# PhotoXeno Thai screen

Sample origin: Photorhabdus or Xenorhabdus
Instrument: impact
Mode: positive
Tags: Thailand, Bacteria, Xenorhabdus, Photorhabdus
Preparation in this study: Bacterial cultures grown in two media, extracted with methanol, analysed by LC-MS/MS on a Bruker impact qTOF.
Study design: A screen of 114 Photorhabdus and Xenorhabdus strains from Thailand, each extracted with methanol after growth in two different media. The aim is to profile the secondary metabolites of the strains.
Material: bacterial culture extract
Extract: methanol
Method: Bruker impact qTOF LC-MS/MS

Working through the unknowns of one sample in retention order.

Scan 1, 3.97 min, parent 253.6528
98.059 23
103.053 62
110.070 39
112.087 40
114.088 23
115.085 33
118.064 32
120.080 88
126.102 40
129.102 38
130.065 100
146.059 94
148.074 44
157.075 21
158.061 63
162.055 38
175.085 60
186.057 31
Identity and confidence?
Not annotated.

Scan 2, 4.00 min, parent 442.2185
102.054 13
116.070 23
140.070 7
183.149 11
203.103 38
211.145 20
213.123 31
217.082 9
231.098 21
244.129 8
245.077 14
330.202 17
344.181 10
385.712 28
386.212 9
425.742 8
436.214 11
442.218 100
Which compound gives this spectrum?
By mass alone: 116.070 C5H10NO2+, 102.054 C4H8NO2+.

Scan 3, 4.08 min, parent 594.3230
127.086 9 C6H11N2O+
155.081 87 C7H11N2O2+
156.084 7
183.149 56 C10H19N2O+
184.152 6
211.143 5 C11H19N2O2+
230.113 74
231.117 8
240.170 17
252.134 39
253.137 5
268.165 5
337.223 92
338.226 17
365.218 69
366.222 14
577.297 5 C27H41N6O8+ (NH3 lost)
594.323 100 precursor
Best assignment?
Tentatively CCC(C)C(NC(=O)C1CCCN1C(=O)CNC(=O)C1CCCN1)C(=O)N1CCCC1C(=O)NC(CC(N)=O)C(=O)O or a related isomer (C27H43N7O8, [M+H]+). Estimated probability 0.69.
Ranked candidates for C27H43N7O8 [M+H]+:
CCC(C)C(NC(=O)C1CCCN1C(=O)CNC(=O)C1CCCN1)C(=O)N1CCCC1C(=O)NC(CC(N)=O)C(=O)O (69%)
CC(C)CC(NC(=O)C1CCCN1C(=O)CNC(=O)C1CCCN1)C(=O)N1CCCC1C(=O)NC(CC(N)=O)C(=O)O (in silico) (4%)
something else (27%)

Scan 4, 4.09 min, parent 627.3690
169.133 26 C9H17N2O+
173.128 22 C8H17N2O2+
183.149 27 C10H19N2O+
197.128 52 C10H17N2O2+
201.123 14 C9H17N2O3+
211.144 28 C11H19N2O2+
216.098 14 C8H14N3O4+
217.118 81
244.093 15
294.181 14
310.212 16
312.191 46
318.165 40
329.182 40
411.260 65
412.263 14
529.298 18
627.370 100 precursor
Identity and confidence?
Tentatively CCC(C)C(NC(=O)C1CCCN1C(=O)C(N)C(C)C)C(=O)NC(C(=O)N1CCCC1C(=O)NC(C(=O)O)C(C)O)C(C)O or a related isomer (C29H50N6O9, [M+H]+). Class: Polypeptides. Estimated probability 0.52.
Ranked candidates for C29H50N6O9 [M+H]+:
CCC(C)C(NC(=O)C1CCCN1C(=O)C(N)C(C)C)C(=O)NC(C(=O)N1CCCC1C(=O)NC(C(=O)O)C(C)O)C(C)O (26%)
CC(C)CC(NC(=O)C1CCCN1C(=O)C(N)C(C)C)C(=O)NC(C(=O)N1CCCC1C(=O)NC(C(=O)O)C(C)O)C(C)O (in silico) (6%)
something else (68%)

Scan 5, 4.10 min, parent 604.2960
116.069 31 C5H10NO2+
136.075 56 C8H10NO+
169.134 59 C9H17N2O+
197.129 51 C10H17N2O2+
227.102 70 C10H15N2O4+
229.117 17 C10H17N2O4+
233.128 66 C13H17N2O2+
245.113 17
261.123 91
262.127 13
316.186 12
326.171 70
360.191 38
441.234 26
461.239 12
489.233 76 C24H33N4O7+
490.236 19
604.297 100 precursor
What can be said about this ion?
[M+H]+ of C29H41N5O9; probably beta-casochemotide-1, CC(C)C(NC(=O)C1CCCN1C(=O)C(N)Cc1ccc(O)cc1)C(=O)NC(CCC(=O)O)C(=O)N1CCCC1C(=O)O or a near isomer. Class: Polypeptides. Estimated probability 0.74.
Ranked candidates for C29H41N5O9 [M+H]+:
beta-casochemotide-1, CC(C)C(NC(=O)C1CCCN1C(=O)C(N)Cc1ccc(O)cc1)C(=O)NC(CCC(=O)O)C(=O)N1CCCC1C(=O)O (74%)
something else (26%)

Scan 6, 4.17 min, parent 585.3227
101.070 35 C4H9N2O+
115.085 15 C5H11N2O+
148.060 19
169.134 22 C9H17N2O+
197.128 31 C10H17N2O2+
198.124 18
214.155 10 C10H20N3O2+
226.118 78 C10H16N3O3+
227.121 8
325.187 28
339.202 22
371.192 10 C16H27N4O6+
389.203 7
438.271 16
469.229 7 C21H33N4O8+
486.256 48 C21H36N5O8+ (C5H9NO lost)
487.259 11
585.324 100 precursor
Which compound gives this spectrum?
Tentatively CC(C)CC(NC(=O)C(CCC(N)=O)NC(=O)C1CCCN1C(=O)C(N)C(C)C)C(=O)NC(CCC(=O)O)C(=O)O or a related isomer (C26H44N6O9, [M+H]+). Class: Polypeptides. Estimated probability 0.52.
Ranked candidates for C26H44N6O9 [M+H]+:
CC(C)CC(NC(=O)C(CCC(N)=O)NC(=O)C1CCCN1C(=O)C(N)C(C)C)C(=O)NC(CCC(=O)O)C(=O)O (22%)
CCC(C)C(NC(=O)C(CCC(N)=O)NC(=O)C1CCCN1C(=O)C(N)C(C)C)C(=O)NC(CCC(=O)O)C(=O)O (in silico) (4%)
something else (74%)

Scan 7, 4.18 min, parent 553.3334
130.049 3
147.076 18 C5H11N2O3+
169.133 3
183.149 12 C10H19N2O+
197.128 3
211.144 23 C11H19N2O2+
212.147 3
227.103 4
244.129 100
245.132 11
310.212 4
343.198 3
553.334 24 precursor
What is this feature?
Tentatively CC(C)CC(N)C(=O)N1CCCC1C(=O)NC(C(=O)N1CCCC1C(=O)NC(CCC(N)=O)C(=O)O)C(C)C or a related isomer (C26H44N6O7, [M+H]+). Estimated probability 0.54.
Ranked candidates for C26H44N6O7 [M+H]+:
CC(C)CC(N)C(=O)N1CCCC1C(=O)NC(C(=O)N1CCCC1C(=O)NC(CCC(N)=O)C(=O)O)C(C)C (54%)
CCC(C)C(N)C(=O)N1CCCC1C(=O)NC(C(=O)N1CCCC1C(=O)NC(CCC(N)=O)C(=O)O)C(C)C (in silico) (7%)
something else (39%)

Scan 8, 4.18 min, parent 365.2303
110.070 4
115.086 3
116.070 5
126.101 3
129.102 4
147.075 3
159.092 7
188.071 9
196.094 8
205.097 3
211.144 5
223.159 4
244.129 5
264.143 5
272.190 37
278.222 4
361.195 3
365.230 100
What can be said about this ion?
By mass alone: 116.070 C5H10NO2+, 115.086 C5H11N2O+.

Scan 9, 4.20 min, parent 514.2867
116.070 16 C5H10NO2+
127.086 8 C6H11N2O+
155.081 30 C7H11N2O2+
169.133 19 C9H17N2O+
171.149 13 C9H19N2O+
187.071 12 C7H11N2O4+
197.128 24 C10H17N2O2+
199.144 20 C10H19N2O2+
213.123 100 C10H17N2O3+
214.127 19
226.118 11 C10H16N3O3+
243.134 14
256.129 8
284.124 37 C12H18N3O5+
383.193 12
415.218 56 C18H31N4O7+ (C5H9NO lost)
416.221 9
514.287 53 precursor
Best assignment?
Likely formula C23H39N5O8 ([M+H]+, ion C23H40N5O8+). Estimated probability 0.76.

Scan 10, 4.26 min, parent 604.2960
129.101 24 C6H13N2O+
136.075 38 C8H10NO+
169.134 34 C9H17N2O+
197.128 32 C10H17N2O2+
227.103 42
227.139 100
229.098 37
233.129 37
261.124 53
298.176 47
326.171 41
360.191 23
489.235 42 C24H33N4O7+
570.332 41
570.833 45
592.326 69
592.827 68
604.297 71 precursor
Identity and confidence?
Tentatively beta-casochemotide-1, CC(C)C(NC(=O)C1CCCN1C(=O)C(N)Cc1ccc(O)cc1)C(=O)NC(CCC(=O)O)C(=O)N1CCCC1C(=O)O or a related isomer (C29H41N5O9, [M+H]+). Class: Polypeptides. A better scan would help confirm this. Estimated probability 0.69.
Ranked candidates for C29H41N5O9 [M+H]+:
beta-casochemotide-1, CC(C)C(NC(=O)C1CCCN1C(=O)C(N)Cc1ccc(O)cc1)C(=O)NC(CCC(=O)O)C(=O)N1CCCC1C(=O)O (69%)
something else (31%)

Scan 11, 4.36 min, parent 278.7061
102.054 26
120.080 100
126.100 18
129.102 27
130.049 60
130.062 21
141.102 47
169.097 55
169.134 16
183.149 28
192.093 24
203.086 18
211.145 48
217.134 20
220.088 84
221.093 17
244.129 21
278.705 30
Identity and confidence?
No confident match or formula.

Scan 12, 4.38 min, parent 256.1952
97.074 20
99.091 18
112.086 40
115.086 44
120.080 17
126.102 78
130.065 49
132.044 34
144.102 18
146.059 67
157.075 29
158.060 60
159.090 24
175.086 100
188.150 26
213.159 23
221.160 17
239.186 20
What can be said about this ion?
Losses from the precursor: H2O + NH3 to 221.160.

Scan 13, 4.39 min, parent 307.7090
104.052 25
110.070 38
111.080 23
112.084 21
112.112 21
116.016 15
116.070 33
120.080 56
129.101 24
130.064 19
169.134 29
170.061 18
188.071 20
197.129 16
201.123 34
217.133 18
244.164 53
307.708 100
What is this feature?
No confident match or formula.

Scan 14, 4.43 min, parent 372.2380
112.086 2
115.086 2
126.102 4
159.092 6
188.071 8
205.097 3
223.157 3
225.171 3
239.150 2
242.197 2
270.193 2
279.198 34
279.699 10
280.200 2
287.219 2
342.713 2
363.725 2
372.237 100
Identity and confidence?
Ranked ion formulas (unconfirmed): C17H34N5O2S+ 0.10. By mass alone: 115.086 C5H11N2O+.

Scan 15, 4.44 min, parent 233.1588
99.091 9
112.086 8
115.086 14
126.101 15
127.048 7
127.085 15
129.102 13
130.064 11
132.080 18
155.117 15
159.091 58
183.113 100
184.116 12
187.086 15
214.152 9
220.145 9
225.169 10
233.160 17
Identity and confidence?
By mass alone: 115.086 C5H11N2O+, 99.091 C5H11N2+.
